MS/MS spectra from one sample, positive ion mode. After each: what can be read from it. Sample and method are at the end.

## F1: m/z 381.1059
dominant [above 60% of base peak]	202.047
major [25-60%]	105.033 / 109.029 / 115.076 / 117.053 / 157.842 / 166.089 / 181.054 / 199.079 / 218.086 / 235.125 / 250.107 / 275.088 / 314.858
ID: Tentative formulas, best first: C16H21N4O3S2+, score 0.09. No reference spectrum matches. It comes off at 2.1 min.

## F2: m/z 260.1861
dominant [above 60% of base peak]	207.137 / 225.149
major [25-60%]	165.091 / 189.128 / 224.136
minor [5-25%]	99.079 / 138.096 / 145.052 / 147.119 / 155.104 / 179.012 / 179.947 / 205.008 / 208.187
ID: Tentative composition C13H26NO4+. Some main peaks are unassigned, so the spectrum may be mixed. It comes off at 3.2 min.

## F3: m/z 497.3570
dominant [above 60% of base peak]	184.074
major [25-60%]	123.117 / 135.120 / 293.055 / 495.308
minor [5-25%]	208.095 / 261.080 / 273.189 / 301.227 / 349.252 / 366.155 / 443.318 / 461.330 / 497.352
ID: Low-mass fragments fit 123.117 C9H15+. No formula scored well. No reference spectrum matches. It comes off at 6.0 min.

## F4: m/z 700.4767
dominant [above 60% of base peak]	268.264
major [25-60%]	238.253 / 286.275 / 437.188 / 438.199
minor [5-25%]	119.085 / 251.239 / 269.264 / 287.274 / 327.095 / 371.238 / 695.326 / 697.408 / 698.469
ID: No formula scored well. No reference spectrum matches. It comes off at 5.4 min.

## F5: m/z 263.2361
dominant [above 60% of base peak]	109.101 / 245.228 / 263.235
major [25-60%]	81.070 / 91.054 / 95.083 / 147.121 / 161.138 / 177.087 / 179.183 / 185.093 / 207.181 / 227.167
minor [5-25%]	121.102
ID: Composition C18H31O+; not identified further. It comes off at 6.4 min.

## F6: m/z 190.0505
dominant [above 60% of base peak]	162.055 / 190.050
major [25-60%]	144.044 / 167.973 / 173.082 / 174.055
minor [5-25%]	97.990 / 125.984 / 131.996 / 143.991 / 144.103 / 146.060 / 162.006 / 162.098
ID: Ion C10H8NO3+, likely [M+H]+ of C10H7NO3; structure open. It comes off at 2.0 min.

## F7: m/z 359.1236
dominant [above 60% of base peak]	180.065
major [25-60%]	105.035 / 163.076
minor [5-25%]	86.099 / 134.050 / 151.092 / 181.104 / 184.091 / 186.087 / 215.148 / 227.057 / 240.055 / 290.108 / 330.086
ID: Tentative composition C18H19N2O6+. This ion alone may not settle the call. It comes off at 2.1 min.

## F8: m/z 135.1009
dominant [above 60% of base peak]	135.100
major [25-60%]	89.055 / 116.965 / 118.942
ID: Composition C6H15O3+; not identified further. This scan alone may not settle the call. It comes off at 1.2 min.

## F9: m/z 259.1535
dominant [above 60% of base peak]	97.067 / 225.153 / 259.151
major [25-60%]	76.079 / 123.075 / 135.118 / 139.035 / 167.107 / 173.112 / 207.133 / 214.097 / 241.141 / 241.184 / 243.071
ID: Precursor loses C2H7N to 214.097. Low-mass fragments fit 135.118 C10H15+. No formula scored well. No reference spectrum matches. It comes off at 3.5 min.

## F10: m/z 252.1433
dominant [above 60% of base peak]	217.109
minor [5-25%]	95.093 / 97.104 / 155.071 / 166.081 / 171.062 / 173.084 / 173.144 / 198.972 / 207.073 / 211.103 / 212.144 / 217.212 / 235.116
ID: Tentative composition C10H22NO6+. This ion alone may not settle the call. Estimated probability 0.83. It comes off at 2.4 min.
Assigned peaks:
- 155.071 C8H11O3+ loss of C2H11NO3
- 217.109 C10H17O5+ loss of H2O + NH3
- 235.116 C10H19O6+ loss of NH3

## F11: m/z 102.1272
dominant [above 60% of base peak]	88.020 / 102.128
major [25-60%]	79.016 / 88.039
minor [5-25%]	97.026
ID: Tentative composition C6H16N+. This scan alone may not settle the call. Some main peaks are unassigned, so the spectrum may be mixed. It comes off at 1.1 min.

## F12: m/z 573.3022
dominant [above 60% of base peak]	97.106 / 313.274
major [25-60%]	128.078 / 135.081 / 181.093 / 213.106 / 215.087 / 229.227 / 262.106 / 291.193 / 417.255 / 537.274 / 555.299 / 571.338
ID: Tentative composition C25H50O12P+. This spectrum alone may not be enough to confirm it. It comes off at 6.0 min.

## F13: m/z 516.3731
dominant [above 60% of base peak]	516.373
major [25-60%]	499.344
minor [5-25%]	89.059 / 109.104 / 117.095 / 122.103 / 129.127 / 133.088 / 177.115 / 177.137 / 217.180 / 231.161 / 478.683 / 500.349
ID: Precursor loses NH3 to 499.344. Low-mass fragments fit 89.059 C4H9O2+. No formula scored well. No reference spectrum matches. It comes off at 4.7 min.

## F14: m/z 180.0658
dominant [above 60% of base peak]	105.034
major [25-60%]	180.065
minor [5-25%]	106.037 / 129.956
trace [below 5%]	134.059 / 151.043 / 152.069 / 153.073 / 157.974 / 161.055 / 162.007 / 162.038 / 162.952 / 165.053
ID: Composition C9H10NO3+; not identified further. Class: Benzene and substituted derivatives. This scan alone may not settle the call. Estimated probability 0.98. It comes off at 1.9 min.
Assigned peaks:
- 105.034 C7H5O+ loss of C2H5NO2
- 134.059 C8H8NO+ loss of CH2O2
- 180.065 precursor

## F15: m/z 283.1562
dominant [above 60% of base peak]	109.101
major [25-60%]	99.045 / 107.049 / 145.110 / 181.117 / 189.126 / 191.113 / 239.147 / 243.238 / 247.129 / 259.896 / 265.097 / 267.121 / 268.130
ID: Tentative composition C15H23O5+. This scan alone may not settle the call. Some main peaks are unassigned, so the spectrum may be mixed. It comes off at 3.6 min.

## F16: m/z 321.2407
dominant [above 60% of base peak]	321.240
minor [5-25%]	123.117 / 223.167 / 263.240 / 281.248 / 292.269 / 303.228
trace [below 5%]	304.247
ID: Tentative composition C18H34NaO3+. This ion alone may not settle the call. Estimated probability 0.80. It comes off at 6.4 min.
Assigned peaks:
- 123.117 C9H15+
- 281.248 C18H33O2+ loss of HNaO
- 303.228 C18H32NaO2+ loss of H2O
- 321.240 precursor

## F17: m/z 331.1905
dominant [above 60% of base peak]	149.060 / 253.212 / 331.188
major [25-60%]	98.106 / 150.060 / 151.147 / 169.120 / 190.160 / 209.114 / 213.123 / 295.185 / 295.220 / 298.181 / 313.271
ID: Tentative composition C20H27O4+. Some main peaks are unassigned, so the spectrum may be mixed. It comes off at 6.0 min.

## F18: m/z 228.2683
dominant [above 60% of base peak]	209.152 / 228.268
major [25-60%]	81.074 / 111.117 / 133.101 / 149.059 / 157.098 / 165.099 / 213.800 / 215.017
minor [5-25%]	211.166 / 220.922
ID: No formula scored well. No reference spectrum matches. It comes off at 5.7 min.

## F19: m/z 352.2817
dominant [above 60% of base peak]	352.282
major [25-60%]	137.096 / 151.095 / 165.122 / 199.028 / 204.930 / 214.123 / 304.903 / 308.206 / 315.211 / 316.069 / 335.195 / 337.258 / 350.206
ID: Tentative composition C21H38NO3+. This scan alone may not settle the call. Some main peaks are unassigned, so the spectrum may be mixed. It comes off at 5.3 min.

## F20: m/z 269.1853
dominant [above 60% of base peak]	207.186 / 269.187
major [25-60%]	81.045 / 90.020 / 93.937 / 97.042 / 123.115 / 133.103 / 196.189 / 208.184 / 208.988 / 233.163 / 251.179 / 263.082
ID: Precursor loses 2 H2O to 233.163. Low-mass fragments fit 81.045 C4H5N2+. No formula scored well. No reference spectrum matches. It comes off at 3.8 min.

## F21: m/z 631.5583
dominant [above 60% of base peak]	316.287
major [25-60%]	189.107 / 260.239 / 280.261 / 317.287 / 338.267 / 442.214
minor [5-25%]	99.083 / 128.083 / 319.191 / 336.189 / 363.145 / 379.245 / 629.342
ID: No formula scored well. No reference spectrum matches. It comes off at 5.0 min.

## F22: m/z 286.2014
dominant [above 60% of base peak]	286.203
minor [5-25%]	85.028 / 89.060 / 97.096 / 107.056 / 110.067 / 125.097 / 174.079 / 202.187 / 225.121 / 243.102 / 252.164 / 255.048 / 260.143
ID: Tentative composition C15H28NO4+. This scan alone may not settle the call. Some main peaks are unassigned, so the spectrum may be mixed. It comes off at 3.3 min.

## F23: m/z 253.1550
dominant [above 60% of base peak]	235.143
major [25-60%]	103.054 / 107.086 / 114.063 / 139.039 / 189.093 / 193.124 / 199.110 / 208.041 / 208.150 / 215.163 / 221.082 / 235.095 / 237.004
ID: Precursor loses H2O to 235.143. Low-mass fragments fit 107.086 C8H11+, 103.054 C8H7+. No formula scored well. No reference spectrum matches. It comes off at 3.1 min.

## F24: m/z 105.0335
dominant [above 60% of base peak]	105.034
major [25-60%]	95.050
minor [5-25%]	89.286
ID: Tentative composition C7H5O+. May be an in-source fragment. It comes off at 2.0 min.

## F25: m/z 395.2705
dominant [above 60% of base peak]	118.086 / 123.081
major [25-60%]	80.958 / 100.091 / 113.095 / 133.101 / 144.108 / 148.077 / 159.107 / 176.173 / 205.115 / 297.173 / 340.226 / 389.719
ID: Low-mass fragments fit 133.101 C10H13+, 118.086 C5H12NO2+. No formula scored well. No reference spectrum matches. It comes off at 4.2 min.

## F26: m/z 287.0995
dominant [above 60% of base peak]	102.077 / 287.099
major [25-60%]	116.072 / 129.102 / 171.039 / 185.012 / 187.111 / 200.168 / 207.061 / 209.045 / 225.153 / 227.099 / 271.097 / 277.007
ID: Composition C13H16N2NaO4+; not identified further. This ion alone may not settle the call. It comes off at 2.2 min.

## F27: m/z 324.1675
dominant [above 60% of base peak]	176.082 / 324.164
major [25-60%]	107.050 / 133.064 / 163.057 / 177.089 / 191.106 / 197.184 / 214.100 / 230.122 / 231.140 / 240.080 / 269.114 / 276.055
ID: Tentative composition C21H23O3+. What was isolated is the M+1 isotope of that ion. It comes off at 5.4 min.

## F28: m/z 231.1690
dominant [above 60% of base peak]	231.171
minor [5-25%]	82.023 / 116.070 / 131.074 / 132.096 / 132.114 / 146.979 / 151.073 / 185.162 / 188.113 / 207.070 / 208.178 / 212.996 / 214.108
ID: Precursor loses CH2O2 to 185.162. Low-mass fragments fit 116.070 C5H10NO2+. No formula scored well. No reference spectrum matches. It comes off at 1.9 min.

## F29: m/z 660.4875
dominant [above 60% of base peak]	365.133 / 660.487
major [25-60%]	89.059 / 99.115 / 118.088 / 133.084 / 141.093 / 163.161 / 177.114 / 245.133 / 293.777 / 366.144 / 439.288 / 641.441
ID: Tentative composition C32H70NO12+. This spectrum alone may not be enough to confirm it. Some main peaks are unassigned, so the spectrum may be mixed. It comes off at 6.1 min.

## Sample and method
Organism or sample type: Homo sapiens
Instrument: maXis
Study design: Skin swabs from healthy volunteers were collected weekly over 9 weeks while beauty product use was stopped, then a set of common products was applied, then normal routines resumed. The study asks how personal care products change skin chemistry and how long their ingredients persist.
Method: C18 positive ESI, maXis Q-TOF
Time: week 9
Clinical group: healthy
Material: skin swab, Foot
Treatment: personal products resumed
Study: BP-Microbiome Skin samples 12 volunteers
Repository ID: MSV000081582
